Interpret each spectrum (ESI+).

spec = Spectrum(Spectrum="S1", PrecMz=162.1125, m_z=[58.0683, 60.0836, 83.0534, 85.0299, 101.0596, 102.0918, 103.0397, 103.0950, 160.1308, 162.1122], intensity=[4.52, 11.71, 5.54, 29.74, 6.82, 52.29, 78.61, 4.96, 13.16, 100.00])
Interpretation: The ion is C7H16NO3+. Likely class: Organonitrogen compounds. This scan alone may not settle the call. Estimated probability 0.98. Retention time: 0.3 min.
Assigned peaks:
101.0596: C5H9O2+ (C2H7NO lost)
102.0918: C5H12NO+ (C2H4O2 lost)
103.0397: C4H7O3+ (C3H9N lost)
162.1122: precursor

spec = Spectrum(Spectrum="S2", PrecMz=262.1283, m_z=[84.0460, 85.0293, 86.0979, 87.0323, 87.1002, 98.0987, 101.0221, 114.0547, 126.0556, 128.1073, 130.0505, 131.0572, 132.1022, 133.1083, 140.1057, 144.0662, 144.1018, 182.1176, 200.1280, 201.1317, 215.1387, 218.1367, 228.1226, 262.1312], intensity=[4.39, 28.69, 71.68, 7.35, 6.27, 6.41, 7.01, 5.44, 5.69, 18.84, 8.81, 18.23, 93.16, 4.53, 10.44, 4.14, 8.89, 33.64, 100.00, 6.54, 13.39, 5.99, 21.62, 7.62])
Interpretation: Tentatively the lipid CAR 4:1;O2 (C11H19NO6, [M+H]+). This scan alone may not settle the call. Estimated probability 0.60. Retention time: 0.3 min.
Assigned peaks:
85.0293: C4H5O2+
114.0547: C5H8NO2+
126.0556: C6H8NO2+
128.1073: C7H14NO+
130.0505: C5H8NO3+
132.1022: C6H14NO2+
144.0662: C6H10NO3+
144.1018: C7H14NO2+
182.1176: C10H16NO2+ (CH4O4 lost)
200.1280: C10H18NO3+ (CH2O3 lost)
262.1312: precursor

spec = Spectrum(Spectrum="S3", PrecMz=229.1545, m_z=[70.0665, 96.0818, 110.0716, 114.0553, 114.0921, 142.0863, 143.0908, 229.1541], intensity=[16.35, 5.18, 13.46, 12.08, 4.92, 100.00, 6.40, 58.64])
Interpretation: [M]+ of C11H21N2O3, probably Tmap, CC(C(=O)N1CCCC1C(=O)[O-])[N+](C)(C)C. This scan alone may not settle the call. Estimated probability 0.71. Retention time: 0.4 min.
Candidates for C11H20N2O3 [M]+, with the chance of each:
Tmap, CC(C(=O)N1CCCC1C(=O)[O-])[N+](C)(C)C (71%)
none of these (29%)
Assigned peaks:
96.0818: C6H10N+
114.0553: C5H8NO2+
114.0921: C6H12NO+
142.0863: C7H12NO2+ (C4H9NO lost)
229.1541: precursor

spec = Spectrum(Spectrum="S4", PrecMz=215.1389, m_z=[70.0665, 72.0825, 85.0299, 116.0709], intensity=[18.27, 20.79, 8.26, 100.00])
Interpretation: Likely formula C10H18N2O3 ([M+H]+, ion C10H19N2O3+). This scan alone may not settle the call. Estimated probability 0.77. Retention time: 0.4 min.
Assigned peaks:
116.0709: C5H10NO2+ (C5H9NO lost)

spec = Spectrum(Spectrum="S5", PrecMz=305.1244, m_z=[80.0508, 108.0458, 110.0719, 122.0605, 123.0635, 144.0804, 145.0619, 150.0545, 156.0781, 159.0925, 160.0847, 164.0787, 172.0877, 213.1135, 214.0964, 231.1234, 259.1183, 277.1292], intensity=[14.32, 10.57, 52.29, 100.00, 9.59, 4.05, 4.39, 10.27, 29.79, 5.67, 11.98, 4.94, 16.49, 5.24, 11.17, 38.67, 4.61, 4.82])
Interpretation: Likely formula C14H16N4O4 ([M+H]+, ion C14H17N4O4+). Estimated probability 0.83. Retention time: 0.7 min.
Candidates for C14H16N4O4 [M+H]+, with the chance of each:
O=Cc1cccn1CCC(=O)NC(Cc1cnc[nH]1)C(=O)O (in silico) (14%)
CC(=O)c1cccn1CC(=O)NC(Cc1cnc[nH]1)C(=O)O (in silico) (3%)
none of these (83%)
Assigned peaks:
110.0719: C5H8N3+
122.0605: C7H8NO+
144.0804: C10H10N+
145.0619: C5H9N2O3+
150.0545: C8H8NO2+
159.0925: C10H11N2+
172.0877: C10H10N3+
277.1292: C13H17N4O3+ (CO lost)

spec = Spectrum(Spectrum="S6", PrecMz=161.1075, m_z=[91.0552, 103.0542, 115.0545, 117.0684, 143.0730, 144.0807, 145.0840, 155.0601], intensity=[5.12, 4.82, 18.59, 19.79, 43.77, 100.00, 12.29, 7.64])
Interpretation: [M+H]+ of C10H12N2, probably Tryptamine, NCCc1c[nH]c2ccccc12. Estimated probability 0.83. Retention time: 1.2 min.
Candidates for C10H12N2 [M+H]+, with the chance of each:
Tryptamine, NCCc1c[nH]c2ccccc12 (83%)
none of these (17%)
Assigned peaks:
91.0552: C7H7+ (C3H6N2 lost)
103.0542: C8H7+ (C2H6N2 lost)
115.0545: C9H7+ (CH6N2 lost)
143.0730: C10H9N+•
144.0807: C10H10N+ (NH3 lost)

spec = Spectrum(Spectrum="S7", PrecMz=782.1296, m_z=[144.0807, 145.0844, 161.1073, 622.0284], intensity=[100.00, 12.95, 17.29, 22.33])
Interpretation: Small ions: 161.1073 C10H13N2+, 144.0807 C10H10N+. Formula: undetermined. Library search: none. Retention time: 1.2 min.

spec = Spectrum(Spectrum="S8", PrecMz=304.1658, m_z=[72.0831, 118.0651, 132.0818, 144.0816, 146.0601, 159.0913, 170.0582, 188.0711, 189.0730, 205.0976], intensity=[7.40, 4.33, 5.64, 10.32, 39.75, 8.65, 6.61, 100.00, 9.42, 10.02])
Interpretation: [M+H]+ of C16H21N3O3; a weak lead is Val-trp, CC(C)C(N)C(=O)NC(Cc1c[nH]c2ccccc12)C(=O)O or something close to it. Estimated probability 0.63. Retention time: 2.9 min.
Candidates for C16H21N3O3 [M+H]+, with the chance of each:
Val-trp, CC(C)C(N)C(=O)NC(Cc1c[nH]c2ccccc12)C(=O)O (63%)
2-(2-aminopentanoylamino)-3-(1H-indol-3-yl)propanoic acid, CCCC(N)C(=O)NC(Cc1c[nH]c2ccccc12)C(=O)O (7%)
tryptophylvaline, CC(C)C(NC(=O)C(N)Cc1c[nH]c2ccccc12)C(=O)O (4%)
none of these (26%)
Assigned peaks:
118.0651: C8H8N+
132.0818: C9H10N+
144.0816: C10H10N+
146.0601: C9H8NO+
159.0913: C10H11N2+
188.0711: C11H10NO2+
205.0976: C11H13N2O2+ (C5H9NO lost)

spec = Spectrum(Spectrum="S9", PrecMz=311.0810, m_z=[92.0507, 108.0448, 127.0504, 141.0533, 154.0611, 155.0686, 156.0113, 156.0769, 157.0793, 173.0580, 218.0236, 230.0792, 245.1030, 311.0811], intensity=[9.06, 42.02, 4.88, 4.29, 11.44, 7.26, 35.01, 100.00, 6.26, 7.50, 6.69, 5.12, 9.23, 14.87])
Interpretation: [M+H]+ of C12H14N4O4S, probably Sulfadimethoxine, COc1cc(NS(=O)(=O)c2ccc(N)cc2)nc(OC)n1. Estimated probability 0.79. Retention time: 4.4 min.
Candidates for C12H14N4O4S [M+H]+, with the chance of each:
Sulfadimethoxine, COc1cc(NS(=O)(=O)c2ccc(N)cc2)nc(OC)n1 (79%)
sulphamoprine, COc1cc(OC)nc(NS(=O)(=O)c2ccc(N)cc2)n1 (9%)
Sulfadoxine, COc1ncnc(NS(=O)(=O)c2ccc(N)cc2)c1OC (5%)
none of these (7%)
Assigned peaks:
92.0507: C6H6N+ (*c1ccc(N)cc1)
108.0448: C6H6NO+
127.0504: C5H7N2O2+
154.0611: C6H8N3O2+ (*Nc1cc(OC)nc(OC)n1)
156.0113: C6H6NO2S+ (*S(=O)(=O)c1ccc(N)cc1)
156.0769: C6H10N3O2+ (*Nc1cc(OC)nc(OC)n1)
218.0236: C6H8N3O4S+ (*S(=O)(=O)Nc1cc(OC)nc(OC)n1)
245.1030: C12H13N4O2+ (H2O2S lost)
311.0811: precursor

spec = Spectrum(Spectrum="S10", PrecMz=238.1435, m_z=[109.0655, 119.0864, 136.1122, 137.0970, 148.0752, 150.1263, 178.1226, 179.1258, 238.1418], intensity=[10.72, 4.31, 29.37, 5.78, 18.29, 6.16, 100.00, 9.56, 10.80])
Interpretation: Likely formula C13H19NO3 ([M+H]+, ion C13H20NO3+). Estimated probability 0.86. Retention time: 5.4 min.
Assigned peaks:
109.0655: C7H9O+
119.0864: C9H11+
136.1122: C9H14N+
137.0970: C9H13O+
148.0752: C9H10NO+ (C4H10O2 lost)
178.1226: C11H16NO+ (C2H4O2 lost)
238.1418: precursor

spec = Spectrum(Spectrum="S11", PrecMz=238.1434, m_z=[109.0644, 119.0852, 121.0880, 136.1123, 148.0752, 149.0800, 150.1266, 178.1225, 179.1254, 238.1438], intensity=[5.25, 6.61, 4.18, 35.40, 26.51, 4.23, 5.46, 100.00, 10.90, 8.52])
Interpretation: Likely formula C13H19NO3 ([M+H]+, ion C13H20NO3+). Estimated probability 0.85. Retention time: 5.4 min.
Assigned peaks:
109.0644: C7H9O+
119.0852: C9H11+
136.1123: C9H14N+
148.0752: C9H10NO+ (C4H10O2 lost)
178.1225: C11H16NO+ (C2H4O2 lost)
238.1438: precursor

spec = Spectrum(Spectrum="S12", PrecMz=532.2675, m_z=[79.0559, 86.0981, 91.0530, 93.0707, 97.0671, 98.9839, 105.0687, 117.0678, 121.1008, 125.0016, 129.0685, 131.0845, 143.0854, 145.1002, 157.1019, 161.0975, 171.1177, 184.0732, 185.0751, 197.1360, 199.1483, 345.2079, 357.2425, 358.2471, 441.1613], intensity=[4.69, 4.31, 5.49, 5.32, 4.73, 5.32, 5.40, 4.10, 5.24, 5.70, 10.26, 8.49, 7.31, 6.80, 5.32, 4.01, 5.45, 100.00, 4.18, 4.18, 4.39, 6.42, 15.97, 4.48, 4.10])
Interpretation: Small ions: 171.1177 C13H15+, 157.1019 C12H13+, 143.0854 C11H11+, 121.1008 C9H13+, 93.0707 C7H9+. Formula: undetermined. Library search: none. Retention time: 5.6 min.

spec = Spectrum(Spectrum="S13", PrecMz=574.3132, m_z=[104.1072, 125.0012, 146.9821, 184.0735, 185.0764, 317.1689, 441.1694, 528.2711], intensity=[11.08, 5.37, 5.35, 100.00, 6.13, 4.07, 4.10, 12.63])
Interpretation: Likely formula C28H48NO9P ([M+H]+, ion C28H49NO9P+). Estimated probability 0.87. Retention time: 5.7 min.
Assigned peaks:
104.1072: C5H14NO+
528.2711: C26H43NO8P+ (C2H6O lost)

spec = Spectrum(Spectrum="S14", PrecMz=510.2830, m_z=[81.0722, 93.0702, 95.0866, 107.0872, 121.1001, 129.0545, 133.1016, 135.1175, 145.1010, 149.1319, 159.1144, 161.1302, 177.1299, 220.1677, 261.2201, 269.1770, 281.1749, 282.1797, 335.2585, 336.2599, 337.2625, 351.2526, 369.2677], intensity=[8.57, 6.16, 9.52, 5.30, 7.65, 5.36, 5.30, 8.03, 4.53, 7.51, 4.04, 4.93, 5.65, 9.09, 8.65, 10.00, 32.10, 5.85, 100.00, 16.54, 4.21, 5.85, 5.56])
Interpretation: Small ions: 135.1175 C10H15+, 133.1016 C10H13+, 93.0702 C7H9+. Formula: undetermined. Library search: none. Retention time: 5.8 min.

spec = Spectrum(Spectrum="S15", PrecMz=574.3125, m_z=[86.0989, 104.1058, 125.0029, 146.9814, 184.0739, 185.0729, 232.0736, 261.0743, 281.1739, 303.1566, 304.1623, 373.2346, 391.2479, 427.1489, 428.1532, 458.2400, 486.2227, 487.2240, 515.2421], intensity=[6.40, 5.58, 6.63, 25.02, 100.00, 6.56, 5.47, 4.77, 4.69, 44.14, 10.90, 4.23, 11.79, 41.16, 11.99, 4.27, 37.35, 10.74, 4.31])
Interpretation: Ion formula probably C26H50NNaO9P+. Estimated probability 0.86. Retention time: 5.8 min.
Assigned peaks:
146.9814: C2H5NaO4P+
281.1739: C14H26NaO4+
486.2227: C21H38NNaO8P+ (C5H12O lost)

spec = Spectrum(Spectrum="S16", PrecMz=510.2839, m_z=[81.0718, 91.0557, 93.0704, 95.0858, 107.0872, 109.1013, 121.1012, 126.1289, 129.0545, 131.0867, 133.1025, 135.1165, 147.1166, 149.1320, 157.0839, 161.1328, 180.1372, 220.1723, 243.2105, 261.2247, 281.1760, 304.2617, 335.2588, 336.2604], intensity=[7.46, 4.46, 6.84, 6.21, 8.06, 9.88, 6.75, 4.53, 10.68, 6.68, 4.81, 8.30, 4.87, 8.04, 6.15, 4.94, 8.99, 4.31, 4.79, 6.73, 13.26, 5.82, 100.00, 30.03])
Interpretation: Small ions: 135.1165 C10H15+, 121.1012 C9H13+, 109.1013 C8H13+, 95.0858 C7H11+, 93.0704 C7H9+. Formula: undetermined. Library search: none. Retention time: 5.9 min.

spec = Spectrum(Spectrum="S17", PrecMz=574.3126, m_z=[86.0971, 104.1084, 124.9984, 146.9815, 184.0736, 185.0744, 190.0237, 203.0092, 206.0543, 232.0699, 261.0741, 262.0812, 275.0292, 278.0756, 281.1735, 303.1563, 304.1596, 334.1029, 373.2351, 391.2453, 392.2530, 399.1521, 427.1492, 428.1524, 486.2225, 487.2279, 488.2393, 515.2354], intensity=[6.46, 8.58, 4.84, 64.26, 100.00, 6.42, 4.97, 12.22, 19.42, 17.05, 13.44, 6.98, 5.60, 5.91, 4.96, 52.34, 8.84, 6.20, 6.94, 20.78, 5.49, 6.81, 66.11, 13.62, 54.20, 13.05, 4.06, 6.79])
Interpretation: Ion formula probably C26H50NNaO9P+. Likely class: Glycerophospholipids. Estimated probability 0.86. Retention time: 5.9 min.
Assigned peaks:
86.0971: C5H12N+
146.9815: C2H5NaO4P+
190.0237: C4H10NNaO4P+
203.0092: C5H9NaO5P+
262.0812: C8H18NNaO5P+
275.0292: C8H13NaO7P+
281.1735: C14H26NaO4+
334.1029: C11H22NNaO7P+
391.2453: C21H36NaO5+
392.2530: C17H40NNaO5P+
486.2225: C21H38NNaO8P+ (C5H12O lost)
488.2393: C21H40NNaO8P+ (C5H10O lost)

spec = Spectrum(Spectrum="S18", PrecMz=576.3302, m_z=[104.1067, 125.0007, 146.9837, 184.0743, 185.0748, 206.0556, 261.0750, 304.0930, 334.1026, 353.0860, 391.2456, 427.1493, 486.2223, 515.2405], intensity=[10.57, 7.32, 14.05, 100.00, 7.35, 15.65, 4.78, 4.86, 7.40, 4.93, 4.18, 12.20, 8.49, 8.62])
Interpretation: Ion formula probably C28H51NO9P+. Estimated probability 0.55. Retention time: 5.9 min.
Assigned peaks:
104.1067: C5H14NO+
125.0007: C2H6O4P+
146.9837: C4H4O4P+
261.0750: C7H18O8P+

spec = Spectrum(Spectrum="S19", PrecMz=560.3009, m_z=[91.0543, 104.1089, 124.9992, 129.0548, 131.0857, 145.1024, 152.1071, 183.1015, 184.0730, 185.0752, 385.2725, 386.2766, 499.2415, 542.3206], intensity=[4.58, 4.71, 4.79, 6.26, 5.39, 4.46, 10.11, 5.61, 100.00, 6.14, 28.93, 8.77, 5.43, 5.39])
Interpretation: Small ions: 131.0857 C10H11+, 129.0548 C6H9O3+. Ranked ion formulas (unconfirmed): C26H46N3O8S+, score 0.10. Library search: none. Retention time: 6.2 min.

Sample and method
Source given for the study: food metagenome
Mass spectrometer: maXis
Method: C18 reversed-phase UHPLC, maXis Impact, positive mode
Material: beef
Extract: ethanol
Data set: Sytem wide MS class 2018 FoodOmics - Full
